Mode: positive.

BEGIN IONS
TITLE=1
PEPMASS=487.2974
375.171 100 C21H28O4P+
319.107 64 C17H20O4P+
487.299 63 C29H44O4P+ precursor
263.045 47 C13H12O4P+
431.237 44 C25H36O4P+ loss of C4H8
432.224 17
376.178 9
264.056 7
377.187 5 C21H30O4P+
264.031 5
376.096 4
280.807 4
394.160 3
320.110 3
293.922 3
262.979 3
320.088 3
337.137 3
376.127 3
434.687 2
245.031 2
281.028 2
END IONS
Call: Tentatively CC(C)(C)c1cc2c(c(C(C)(C)C)c1)OP(=O)(O)Oc1c(cc(C(C)(C)C)cc1C(C)(C)C)C2 (C29H43O4P, [M+H]+). Class: Organic phosphoric acids and derivatives. tR 6.9 min.
Candidates for C29H43O4P [M+H]+, with the chance of each: CC(C)(C)c1cc2c(c(C(C)(C)C)c1)OP(=O)(O)Oc1c(cc(C(C)(C)C)cc1C(C)(C)C)C2 (0.52); CC(C)(C)c1ccc2c(C(C)(C)C)c1Cc1c(C(C)(C)C)ccc(c1C(C)(C)C)OP(=O)(O)O2 (0.04); COP1(=O)Oc2c(cc(C(C)(C)C)cc2C(C)(C)C)-c2cc(C(C)(C)C)cc(C(C)(C)C)c2O1 (0.04); CC(C)(C)c1cc2c(c(C(C)(C)C)c1)Cc1c(cc(C(C)(C)C)cc1C(C)(C)C)OP(=O)(O)O2 (0.04); not listed (0.36)

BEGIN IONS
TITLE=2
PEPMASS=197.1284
197.128 100 C10H17N2O2+ precursor
169.133 12 C9H17N2O+ loss of CO
180.097 9
170.116 8 C9H16NO2+ loss of HCN
168.944 5
181.116 4
END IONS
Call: C10H17N2O2+; most likely C10H16N2O2 as [M+H]+. No structure assigned. tR 6.8 min.
Candidates for C10H16N2O2 [M+H]+, with the chance of each: 6-(cyclopropanecarbonyl)-3,3-dimethylpiperazin-2-one, CC1(C)NCC(C(=O)C2CC2)NC1=O (0.07); 6-[(2S)-butan-2-yl]-4,7-diazaspiro[2.5]octane-5,8-dione, CCC(C)C1NC(=O)C2(CC2)NC1=O (0.03); not listed (0.90)

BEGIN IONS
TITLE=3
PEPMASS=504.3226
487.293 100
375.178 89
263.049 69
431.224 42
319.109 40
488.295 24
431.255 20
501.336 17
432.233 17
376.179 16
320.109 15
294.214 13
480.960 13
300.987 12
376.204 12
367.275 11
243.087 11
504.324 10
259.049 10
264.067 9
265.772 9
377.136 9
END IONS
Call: Best ion formula, uncertain: C29H47NO4P+. tR 6.9 min.

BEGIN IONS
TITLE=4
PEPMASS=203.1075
161.096 100 C11H13O+ loss of C2H2O
203.106 19 C13H15O2+ precursor
162.098 19
127.022 15
87.100 11
END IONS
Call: Best ion formula, uncertain: C13H15O2+. tR 6.1 min.
Candidates for C13H14O2 [M+H]+, with the chance of each: CC(=O)c1ccc2c(c1)C=CC(C)(C)O2 (0.43); octadecanoyl-[ACP], C=C(C)C1Cc2cc(C(C)=O)ccc2O1 (0.05); not listed (0.52)

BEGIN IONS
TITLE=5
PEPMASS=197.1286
197.128 100 C10H17N2O2+ precursor
169.135 27 C9H17N2O+ loss of CO
154.076 6
END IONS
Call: C10H17N2O2+; most likely C10H16N2O2 as [M+H]+. No structure assigned. This scan alone may not settle the call. tR 6.3 min.
Candidates for C10H16N2O2 [M+H]+, with the chance of each: CCCC1NC(=O)C2CCCN2C1=O (0.06); 2-(oxolan-2-yl)-4-propan-2-yl-1,4-dihydroimidazol-5-one, CC(C)C1N=C(C2CCCO2)NC1=O (0.03); 3-cyclopropyl-6-propan-2-ylpiperazine-2,5-dione, CC(C)C1NC(=O)C(C2CC2)NC1=O (0.03); not listed (0.88)

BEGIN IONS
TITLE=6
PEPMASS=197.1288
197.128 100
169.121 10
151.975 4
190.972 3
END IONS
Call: Best ion formula, uncertain: C10H17N2O2+. This scan alone may not settle the call. tR 6.1 min.

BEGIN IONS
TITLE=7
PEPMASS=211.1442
211.145 100 C11H19N2O2+ precursor
183.150 15 C10H19N2O+ loss of CO
169.100 9
86.096 7 C5H12N+
END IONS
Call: C11H19N2O2+; most likely C11H18N2O2 as [M+H]+. No structure assigned. Class: Carboxylic acids and derivatives. tR 6.8 min.
Candidates for C11H18N2O2 [M+H]+, with the chance of each: Cyclo(proline-leucine), CC(C)CC1NC(=O)C2CCCN2C1=O (0.37); not listed (0.63)

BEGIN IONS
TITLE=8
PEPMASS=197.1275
197.129 100 C10H17N2O2+ precursor
169.134 16 C9H17N2O+ loss of CO
95.085 6 C7H11+
169.087 4
180.106 4
152.125 1
END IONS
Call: C10H17N2O2+; most likely C10H16N2O2 as [M+H]+. No structure assigned. tR 6.5 min.

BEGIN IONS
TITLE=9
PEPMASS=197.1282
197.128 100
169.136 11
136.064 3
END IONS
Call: Composition C10H17N2O2+; not identified further. This scan alone may not settle the call. tR 6.4 min.

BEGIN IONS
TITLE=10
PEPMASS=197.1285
197.128 100 C10H17N2O2+ precursor
169.133 13 C9H17N2O+ loss of CO
174.837 4
169.101 3
END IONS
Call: C10H17N2O2+; most likely C10H16N2O2 as [M+H]+. No structure assigned. tR 6.5 min.

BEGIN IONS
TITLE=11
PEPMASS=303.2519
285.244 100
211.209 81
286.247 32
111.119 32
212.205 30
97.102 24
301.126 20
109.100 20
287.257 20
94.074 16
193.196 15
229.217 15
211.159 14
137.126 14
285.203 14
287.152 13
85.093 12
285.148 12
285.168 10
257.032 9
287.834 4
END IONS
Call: Composition C17H35O4+; not identified further. This scan alone may not settle the call. Some main peaks are unassigned, so the spectrum may be mixed. tR 6.6 min.

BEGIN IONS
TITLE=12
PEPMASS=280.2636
280.263 100 C18H34NO+ precursor
263.238 85 C18H31O+ loss of NH3
245.224 25 C18H29+ loss of H2O + NH3
109.103 16 C8H13+
149.133 15 C11H17+
100.073 12
125.101 12
161.132 12
264.245 11
170.154 10 C10H20NO+
203.169 10
109.067 10
95.086 10 C7H11+
168.122 9
97.101 9 C7H13+
97.066 9 C6H9O+
137.127 9
276.069 8
135.111 8
221.185 8
126.098 8
165.154 8
END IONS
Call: Tentatively the lipid FA 18:2 amide (C18H33NO, [M+H]+). tR 6.8 min.

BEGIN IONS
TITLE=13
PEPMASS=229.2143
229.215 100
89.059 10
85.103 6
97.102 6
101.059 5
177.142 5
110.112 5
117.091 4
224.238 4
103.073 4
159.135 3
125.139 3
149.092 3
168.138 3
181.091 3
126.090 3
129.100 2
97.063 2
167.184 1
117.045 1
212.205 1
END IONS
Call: Best ion formula, uncertain: C14H29O2+. tR 7.0 min.

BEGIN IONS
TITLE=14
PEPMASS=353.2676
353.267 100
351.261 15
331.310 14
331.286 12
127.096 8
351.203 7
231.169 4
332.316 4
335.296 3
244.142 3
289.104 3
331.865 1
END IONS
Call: Best ion formula, uncertain: C19H38NaO4+. Another ion of the same compound would help confirm this. tR 7.1 min.

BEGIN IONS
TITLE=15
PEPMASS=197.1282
197.129 100 C10H17N2O2+ precursor
169.133 19 C9H17N2O+ loss of CO
105.071 9 C8H9+ loss of C2H8N2O2
172.959 8
179.059 6
153.101 6 C8H13N2O+ loss of C2H4O
END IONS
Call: Best ion formula, uncertain: C10H17N2O2+. tR 6.4 min.

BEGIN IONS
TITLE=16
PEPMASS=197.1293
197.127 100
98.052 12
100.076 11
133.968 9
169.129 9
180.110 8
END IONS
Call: Best ion formula, uncertain: C10H17N2O2+. This scan alone may not settle the call. tR 6.3 min.

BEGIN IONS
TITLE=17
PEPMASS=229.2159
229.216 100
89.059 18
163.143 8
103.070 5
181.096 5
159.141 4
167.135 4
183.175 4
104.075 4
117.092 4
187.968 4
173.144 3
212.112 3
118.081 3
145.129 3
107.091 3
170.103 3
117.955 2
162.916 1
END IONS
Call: C14H29O2+; most likely C14H28O2 as [M+H]+. No structure assigned. tR 7.0 min.

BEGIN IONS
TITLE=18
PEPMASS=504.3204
487.296 100 C31H39N2O3+ loss of NH3
375.176 50
431.241 32
488.294 32 C30H38N3O3+ loss of CH4
375.141 30
319.107 29 C19H15N2O3+
133.105 25
319.133 21 C21H19O3+
175.136 19
239.000 19
115.081 18
263.006 18
263.048 16
485.196 16
367.852 15
376.171 14
422.701 14
489.302 14
263.974 12
270.146 12 C17H20NO2+
339.292 11
229.162 8
END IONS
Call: Best ion formula, uncertain: C31H42N3O3+. tR 6.9 min.

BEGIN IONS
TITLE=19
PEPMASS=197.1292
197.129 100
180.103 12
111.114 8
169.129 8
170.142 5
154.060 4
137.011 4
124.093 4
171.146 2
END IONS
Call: Composition C10H17N2O2+; not identified further. This scan alone may not settle the call. tR 6.7 min.

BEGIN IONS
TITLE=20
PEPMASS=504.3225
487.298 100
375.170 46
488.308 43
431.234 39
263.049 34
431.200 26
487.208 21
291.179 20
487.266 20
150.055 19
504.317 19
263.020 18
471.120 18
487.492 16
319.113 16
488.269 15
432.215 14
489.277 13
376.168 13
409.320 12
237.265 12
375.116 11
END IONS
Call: Best ion formula, uncertain: C29H47NO4P+. Another ion of the same compound would help confirm this. tR 6.9 min.

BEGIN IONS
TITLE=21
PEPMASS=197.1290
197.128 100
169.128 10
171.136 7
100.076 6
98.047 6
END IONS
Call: Best ion formula, uncertain: C10H17N2O2+. This scan alone may not settle the call. tR 7.1 min.

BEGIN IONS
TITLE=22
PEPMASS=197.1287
197.127 100 C10H17N2O2+ precursor
169.134 14 C9H17N2O+ loss of CO
99.872 6
170.114 6
END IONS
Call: Best ion formula, uncertain: C10H17N2O2+. tR 6.4 min.

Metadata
Organism or sample type: Staphylococcus warneri
Instrument: maXis
Preparation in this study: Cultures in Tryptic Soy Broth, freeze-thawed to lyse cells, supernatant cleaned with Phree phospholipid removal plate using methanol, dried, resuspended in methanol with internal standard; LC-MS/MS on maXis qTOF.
Extract: methanol
Material: bacterial culture supernatant extract
Setting: healthy human skin isolate
Medium: Tryptic Soy Broth
Project: Staphylococcus healthy skin isolates
